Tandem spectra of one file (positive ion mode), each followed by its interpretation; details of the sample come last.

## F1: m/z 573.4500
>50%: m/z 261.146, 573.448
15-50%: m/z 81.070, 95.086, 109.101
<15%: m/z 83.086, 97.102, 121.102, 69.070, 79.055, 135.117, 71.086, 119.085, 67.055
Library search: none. Ranked ion formulas (unconfirmed): C31H61N2O7+ (100% of fragment height). By mass alone: 135.117 C10H15+, 109.101 C8H13+, 97.102 C7H13+, 95.086 C7H11+, 83.086 C6H11+, 81.070 C6H9+, 79.055 C6H7+, 71.086 C5H11+, 69.070 C5H9+. It comes off at 6.8 min.

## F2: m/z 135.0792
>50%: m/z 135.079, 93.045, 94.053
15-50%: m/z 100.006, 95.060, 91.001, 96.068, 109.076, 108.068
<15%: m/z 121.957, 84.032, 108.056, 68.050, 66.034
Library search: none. No formula scored well. Mass differences fit HCN to 108.068. By mass alone: 95.060 C5H7N2+, 93.045 C5H5N2+, 68.050 C4H6N+, 66.034 C4H4N+. It comes off at 6.8 min.

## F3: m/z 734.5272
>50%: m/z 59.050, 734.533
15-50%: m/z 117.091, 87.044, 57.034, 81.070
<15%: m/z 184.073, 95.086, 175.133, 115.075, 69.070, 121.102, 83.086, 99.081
Best ion formula, uncertain: C44H73NNaO6+. Another ion of the same compound would help confirm this. Confidence 0.60. It comes off at 6.8 min.
Annotated peaks: 57.034 C3H5O+; 59.050 C3H7O+; 69.070 C5H9+; 81.070 C6H9+; 83.086 C6H11+; 87.044 C4H7O2+; 95.086 C7H11+; 99.081 C6H11O+; 115.075 C6H11O2+; 117.091 C6H13O2+; 175.133 C9H19O3+; 184.073 C10H11NNaO+; 734.533 precursor

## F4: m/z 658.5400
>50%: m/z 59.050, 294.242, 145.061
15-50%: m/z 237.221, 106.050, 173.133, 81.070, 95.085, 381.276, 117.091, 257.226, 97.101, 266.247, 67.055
[M+NH4]+ of C36H68N2O7; a weak lead is CCCCCCCCCCCCCCCCCCC(=O)OC(CCCCC)CCCCCC(=O)NCC(=O)NC(CO)C(=O)O or something close to it. Confidence 0.52. It comes off at 6.8 min.
Annotated peaks: 59.050 C3H7O+; 67.055 C5H7+; 81.070 C6H9+; 95.085 C7H11+; 97.101 C7H13+; 106.050 C3H8NO3+; 117.091 C6H13O2+; 145.061 C5H9N2O3+; 173.133 C13H17+; 237.221 C16H29O+; 257.226 C19H29+; 266.247 C17H32NO+; 294.242 C18H32NO2+

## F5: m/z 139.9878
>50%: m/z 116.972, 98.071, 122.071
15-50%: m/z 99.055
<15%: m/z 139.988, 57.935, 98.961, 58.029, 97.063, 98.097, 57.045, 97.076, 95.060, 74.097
Likely inorganic or metal-containing ion. A better scan would help confirm this. Confidence 0.78. It comes off at 6.8 min.

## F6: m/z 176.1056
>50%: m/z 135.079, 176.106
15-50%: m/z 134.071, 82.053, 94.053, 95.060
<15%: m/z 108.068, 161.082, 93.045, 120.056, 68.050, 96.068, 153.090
Best ion formula, uncertain: C9H15NNaO+. Another ion of the same compound would help confirm this. Confidence 0.86. It comes off at 6.8 min.
Annotated peaks: 68.050 C4H6N+ (C5H9NaO lost); 135.079 C7H12NaO+ (C2H3N lost); 176.106 precursor

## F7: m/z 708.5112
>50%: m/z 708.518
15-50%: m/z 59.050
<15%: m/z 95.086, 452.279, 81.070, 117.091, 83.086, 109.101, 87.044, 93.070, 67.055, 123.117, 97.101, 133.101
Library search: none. No formula scored well. By mass alone: 123.117 C9H15+, 109.101 C8H13+, 97.101 C7H13+, 95.086 C7H11+, 93.070 C7H9+, 87.044 C4H7O2+, 83.086 C6H11+, 81.070 C6H9+, 67.055 C5H7+, 59.050 C3H7O+. It comes off at 6.8 min.

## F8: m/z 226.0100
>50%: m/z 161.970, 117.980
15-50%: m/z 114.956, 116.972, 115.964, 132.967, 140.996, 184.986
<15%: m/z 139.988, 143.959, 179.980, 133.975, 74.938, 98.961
Likely inorganic or metal-containing ion. Confidence 0.80. It comes off at 6.9 min.

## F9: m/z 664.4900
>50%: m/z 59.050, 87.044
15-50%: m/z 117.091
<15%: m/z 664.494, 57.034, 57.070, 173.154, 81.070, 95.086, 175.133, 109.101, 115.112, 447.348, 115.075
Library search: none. Ranked ion formulas (unconfirmed): C35H71NO8P+ (95% of fragment height); C37H66N3O7+ (95% of fragment height). If right, neutral C35H70NO8P, [M+H]+. Under C35H71NO8P+: peaks explained: 175.133 C9H19O3+, 173.154 C10H21O2+, 117.091 C6H13O2+, 115.112 C7H15O+, 115.075 C6H11O2+, 109.101 C8H13+, 95.086 C7H11+, 87.044 C4H7O2+, 81.070 C6H9+, 59.050 C3H7O+, 57.070 C4H9+, 57.034 C3H5O+. It comes off at 6.9 min.

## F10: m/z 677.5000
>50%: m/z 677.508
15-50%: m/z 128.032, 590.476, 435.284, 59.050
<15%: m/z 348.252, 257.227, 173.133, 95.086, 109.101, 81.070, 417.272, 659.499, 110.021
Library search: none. No formula scored well. By mass alone: 173.133 C13H17+, 109.101 C8H13+, 95.086 C7H11+, 81.070 C6H9+, 59.050 C3H7O+. It comes off at 6.9 min.

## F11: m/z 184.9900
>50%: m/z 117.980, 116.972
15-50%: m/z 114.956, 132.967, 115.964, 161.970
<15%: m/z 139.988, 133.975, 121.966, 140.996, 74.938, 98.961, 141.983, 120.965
Likely inorganic or metal-containing ion. Confidence 0.80. It comes off at 6.9 min.

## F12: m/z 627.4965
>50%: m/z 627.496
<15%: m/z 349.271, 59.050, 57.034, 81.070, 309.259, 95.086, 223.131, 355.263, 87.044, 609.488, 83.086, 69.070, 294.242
Best ion formula, uncertain: C38H68NaO5+. It comes off at 6.9 min.
Annotated peaks: 57.034 C3H5O+; 59.050 C3H7O+; 69.070 C5H9+; 81.070 C6H9+; 83.086 C6H11+; 87.044 C4H7O2+; 95.086 C7H11+; 223.131 C11H20NaO3+; 309.259 C23H33+; 349.271 C20H38NaO3+; 355.263 C22H36NaO2+; 609.488 C38H66NaO4+ (H2O lost); 627.496 precursor

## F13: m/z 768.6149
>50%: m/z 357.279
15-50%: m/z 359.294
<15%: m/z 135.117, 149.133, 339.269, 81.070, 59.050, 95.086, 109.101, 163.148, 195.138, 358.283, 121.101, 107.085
[M+NH4]+ of C48H78O6; a weak lead is CC(CCC(=O)O)C1CCC2C3CCC4CC(OC(=O)CCC(C)C5CCC6C7C(O)CC8CC(O)CCC8(C)C7CCC56C)CCC4(C)C3CCC12C or something close to it. Confidence 0.52. It comes off at 6.9 min.
Possible structures for C48H78O6 [M+NH4]+ (probability): 6% CC(CCC(=O)O)C1CCC2C3CCC4CC(OC(=O)CCC(C)C5CCC6C7C(O)CC8CC(O)CCC8(C)C7CCC56C)CCC4(C)C3CCC12C; 5% CC(CCC(=O)O)C1CCC2C3CCC4CC(OC(=O)CCC(C)C5CCC6C7CC(O)C8CC(O)CCC8(C)C7CCC56C)CCC4(C)C3CCC12C; 4% CC(CCC(=O)OC1CCC2(C)C(C1)CC(O)C1C2CCC2(C)C(C(C)CCC(=O)O)CCC12)C1CCC2C3C(O)CC4CCCCC4(C)C3CCC12C; 85% none of these
Annotated peaks: 59.050 C3H7O+; 81.070 C6H9+; 95.086 C7H11+; 107.085 C8H11+; 109.101 C8H13+; 135.117 C10H15+; 149.133 C11H17+; 163.148 C12H19+; 195.138 C12H19O2+; 339.269 C24H35O+; 357.279 C24H37O2+; 359.294 C24H39O2+

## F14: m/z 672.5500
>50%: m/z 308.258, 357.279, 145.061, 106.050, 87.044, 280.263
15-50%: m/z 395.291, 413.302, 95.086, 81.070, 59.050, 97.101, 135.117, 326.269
[M+NH4]+ of C37H70N2O7; a weak lead is CC(C)CCCCCCCCCCCC(=O)OC(CCCCCCCCCCCC(C)C)CC(=O)NCC(=O)NC(CO)C(=O)O or something close to it. Confidence 0.52. It comes off at 6.9 min.
Possible structures for C37H70N2O7 [M+NH4]+ (probability): 20% CC(C)CCCCCCCCCCCC(=O)OC(CCCCCCCCCCCC(C)C)CC(=O)NCC(=O)NC(CO)C(=O)O; 80% none of these
Annotated peaks: 59.050 C3H7O+; 81.070 C6H9+; 87.044 C4H7O2+; 95.086 C7H11+; 97.101 C7H13+; 106.050 C3H8NO3+; 135.117 C10H15+; 145.061 C5H9N2O3+; 280.263 C18H34NO+; 308.258 C19H34NO2+; 326.269 C19H36NO3+; 357.279 C24H37O2+; 413.302 C22H41N2O5+

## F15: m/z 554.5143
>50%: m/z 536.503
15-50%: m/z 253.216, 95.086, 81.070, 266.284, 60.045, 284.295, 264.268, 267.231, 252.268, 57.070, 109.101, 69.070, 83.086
Best ion formula, uncertain: C34H68NO4+. A better scan would help confirm this. Confidence 0.78. It comes off at 6.9 min.
Annotated peaks: 57.070 C4H9+; 60.045 C2H6NO+; 69.070 C5H9+; 81.070 C6H9+; 83.086 C6H11+; 95.086 C7H11+; 109.101 C8H13+; 252.268 C17H34N+; 253.216 C16H29O2+; 264.268 C18H34N+; 266.284 C18H36N+; 267.231 C17H31O2+; 284.295 C18H38NO+; 536.503 C34H66NO3+ (H2O lost)

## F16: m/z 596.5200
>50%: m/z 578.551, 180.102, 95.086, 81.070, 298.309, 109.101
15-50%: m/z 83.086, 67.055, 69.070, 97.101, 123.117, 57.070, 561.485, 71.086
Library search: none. No formula scored well. Mass differences fit H2O + NH3 to 561.485. By mass alone: 123.117 C9H15+, 109.101 C8H13+, 97.101 C7H13+, 95.086 C7H11+, 83.086 C6H11+, 81.070 C6H9+, 71.086 C5H11+, 69.070 C5H9+, 67.055 C5H7+, 57.070 C4H9+. It comes off at 6.9 min.

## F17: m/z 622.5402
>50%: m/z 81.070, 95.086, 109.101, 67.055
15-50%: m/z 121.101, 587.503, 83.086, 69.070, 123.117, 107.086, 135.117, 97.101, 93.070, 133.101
Best ion formula, uncertain: C38H72NO5+. It comes off at 6.9 min.
Annotated peaks: 67.055 C5H7+; 69.070 C5H9+; 81.070 C6H9+; 83.086 C6H11+; 93.070 C7H9+; 95.086 C7H11+; 97.101 C7H13+; 107.086 C8H11+; 109.101 C8H13+; 123.117 C9H15+; 135.117 C10H15+; 587.503 C38H67O4+ (H2O + NH3 lost)

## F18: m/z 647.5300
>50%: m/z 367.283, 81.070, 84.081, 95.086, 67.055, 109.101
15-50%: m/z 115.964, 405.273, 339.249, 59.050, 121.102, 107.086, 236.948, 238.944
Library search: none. No formula scored well. By mass alone: 109.101 C8H13+, 107.086 C8H11+, 95.086 C7H11+, 84.081 C5H10N+, 81.070 C6H9+, 67.055 C5H7+, 59.050 C3H7O+. Possible markers: 84.081 (lysine or pipecolate immonium). It comes off at 6.9 min.

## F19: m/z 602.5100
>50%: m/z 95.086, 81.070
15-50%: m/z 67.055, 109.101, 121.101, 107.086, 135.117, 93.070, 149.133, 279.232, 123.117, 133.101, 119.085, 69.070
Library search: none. Ranked ion formulas (unconfirmed): C33H68N3O6+ (100% of fragment height). By mass alone: 149.133 C11H17+, 135.117 C10H15+, 123.117 C9H15+, 119.085 C9H11+, 109.101 C8H13+, 107.086 C8H11+, 95.086 C7H11+, 93.070 C7H9+, 81.070 C6H9+, 69.070 C5H9+, 67.055 C5H7+. It comes off at 6.9 min.

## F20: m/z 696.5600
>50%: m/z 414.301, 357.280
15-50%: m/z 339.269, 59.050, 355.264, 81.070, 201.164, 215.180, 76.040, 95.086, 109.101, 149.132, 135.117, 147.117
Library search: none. Ranked ion formulas (unconfirmed): C37H78NO10+ (91% of fragment height); C44H74NO5+ (100% of fragment height). By mass alone: 149.132 C11H17+, 147.117 C11H15+, 135.117 C10H15+, 109.101 C8H13+, 95.086 C7H11+, 81.070 C6H9+, 76.040 C2H6NO2+, 59.050 C3H7O+. It comes off at 7.0 min.

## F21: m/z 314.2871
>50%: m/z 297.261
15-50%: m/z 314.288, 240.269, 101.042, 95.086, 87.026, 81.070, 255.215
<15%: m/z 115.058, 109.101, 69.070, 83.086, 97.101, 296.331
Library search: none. Ranked ion formulas (unconfirmed): C19H40NS+ (92% of fragment height). If right, neutral C19H39NS, [M+H]+. Under C19H40NS+: main product ions: 297.261 C19H37S+, 255.215 C16H31S+, 240.269 C16H34N+, 115.058 C6H11S+, 109.101 C8H13+, 101.042 C5H9S+, 97.101 C7H13+, 95.086 C7H11+, 87.026 C4H7S+, 83.086 C6H11+, 81.070 C6H9+, 69.070 C5H9+. Mass differences fit NH3 to 297.261, C3H9N to 255.215. It comes off at 7.0 min.

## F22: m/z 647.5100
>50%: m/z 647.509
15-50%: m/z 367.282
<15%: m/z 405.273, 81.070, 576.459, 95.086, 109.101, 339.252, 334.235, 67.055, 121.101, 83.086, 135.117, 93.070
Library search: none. No formula scored well. By mass alone: 135.117 C10H15+, 109.101 C8H13+, 95.086 C7H11+, 93.070 C7H9+, 83.086 C6H11+, 81.070 C6H9+, 67.055 C5H7+. It comes off at 7.0 min.

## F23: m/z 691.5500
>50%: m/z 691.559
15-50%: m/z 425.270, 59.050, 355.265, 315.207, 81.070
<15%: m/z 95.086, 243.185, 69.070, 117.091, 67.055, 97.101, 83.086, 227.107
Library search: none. No formula scored well. By mass alone: 97.101 C7H13+, 95.086 C7H11+, 83.086 C6H11+, 81.070 C6H9+, 69.070 C5H9+, 67.055 C5H7+, 59.050 C3H7O+. It comes off at 7.0 min.

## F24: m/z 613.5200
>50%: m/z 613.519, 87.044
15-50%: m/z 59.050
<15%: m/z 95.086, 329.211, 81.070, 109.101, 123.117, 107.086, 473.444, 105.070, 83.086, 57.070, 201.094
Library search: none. Ranked ion formulas (unconfirmed): C40H69O4+ (86% of fragment height). If right, neutral C40H68O4, [M+H]+. Under C40H69O4+: main product ions: 329.211 C21H29O3+, 123.117 C9H15+, 109.101 C8H13+, 107.086 C8H11+, 95.086 C7H11+, 87.044 C4H7O2+, 81.070 C6H9+, 59.050 C3H7O+. It comes off at 7.0 min.

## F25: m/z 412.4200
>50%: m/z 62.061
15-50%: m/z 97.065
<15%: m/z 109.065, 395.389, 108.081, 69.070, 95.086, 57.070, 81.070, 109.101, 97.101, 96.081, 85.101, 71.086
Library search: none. No formula scored well. By mass alone: 108.081 C7H10N+, 95.086 C7H11+, 81.070 C6H9+, 69.070 C5H9+, 62.061 C2H8NO+, 57.070 C4H9+. It comes off at 7.0 min.

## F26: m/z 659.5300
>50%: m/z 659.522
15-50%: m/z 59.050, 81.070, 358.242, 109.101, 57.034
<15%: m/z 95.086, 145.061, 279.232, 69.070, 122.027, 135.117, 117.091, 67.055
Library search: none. No formula scored well. By mass alone: 135.117 C10H15+, 109.101 C8H13+, 95.086 C7H11+, 81.070 C6H9+, 69.070 C5H9+, 67.055 C5H7+, 59.050 C3H7O+, 57.034 C3H5O+. It comes off at 7.0 min.

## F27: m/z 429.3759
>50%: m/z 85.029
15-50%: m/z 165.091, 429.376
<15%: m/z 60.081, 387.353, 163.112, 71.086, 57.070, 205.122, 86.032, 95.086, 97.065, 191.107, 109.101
Best ion formula, uncertain: C29H49O2+. A better scan would help confirm this. Confidence 0.70. It comes off at 7.0 min.
Possible structures for C29H48O2 [M+H]+ (probability): 18% Cc1c(C)c2c(c(C)c1O)CCC(C)(C=CCC(C)CCCC(C)CCCC(C)C)O2; 4% CC(=CCC1=C(C)C(=O)C(C)=C(C)C1=O)CCCC(C)CCCC(C)CCCC(C)C; 78% none of these
Annotated peaks: 57.070 C4H9+; 71.086 C5H11+; 85.029 C4H5O2+; 95.086 C7H11+; 97.065 C6H9O+; 109.101 C8H13+; 163.112 C11H15O+; 165.091 C10H13O2+; 191.107 C12H15O2+; 205.122 C13H17O2+; 429.376 precursor

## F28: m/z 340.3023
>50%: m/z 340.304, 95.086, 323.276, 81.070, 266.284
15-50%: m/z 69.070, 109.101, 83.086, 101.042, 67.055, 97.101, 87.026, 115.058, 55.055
Best ion formula, uncertain: C21H42NS+. Confidence 0.70. It comes off at 7.0 min.
Annotated peaks: 55.055 C4H7+; 67.055 C5H7+; 69.070 C5H9+; 81.070 C6H9+; 83.086 C6H11+; 87.026 C4H7S+; 95.086 C7H11+; 97.101 C7H13+; 101.042 C5H9S+; 109.101 C8H13+; 115.058 C6H11S+; 266.284 C18H36N+ (C3H6S lost); 323.276 C21H39S+ (NH3 lost); 340.304 precursor

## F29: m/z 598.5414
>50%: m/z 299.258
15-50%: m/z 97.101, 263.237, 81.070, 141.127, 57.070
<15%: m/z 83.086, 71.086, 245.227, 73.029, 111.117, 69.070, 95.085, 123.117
C36H72NO5+; most likely C36H68O5 as [M+NH4]+. No structure assigned. Confidence 0.88. It comes off at 7.0 min.
Annotated peaks: 57.070 C4H9+; 69.070 C5H9+; 71.086 C5H11+; 73.029 C3H5O2+; 81.070 C6H9+; 83.086 C6H11+; 95.085 C7H11+; 97.101 C7H13+; 111.117 C8H15+; 123.117 C9H15+; 141.127 C9H17O+; 245.227 C18H29+; 263.237 C18H31O+; 299.258 C18H35O3+

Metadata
Acquired on: Q Exactive
Sample: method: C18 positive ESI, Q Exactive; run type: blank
Dataset: Amerindians UrbanizationGradient
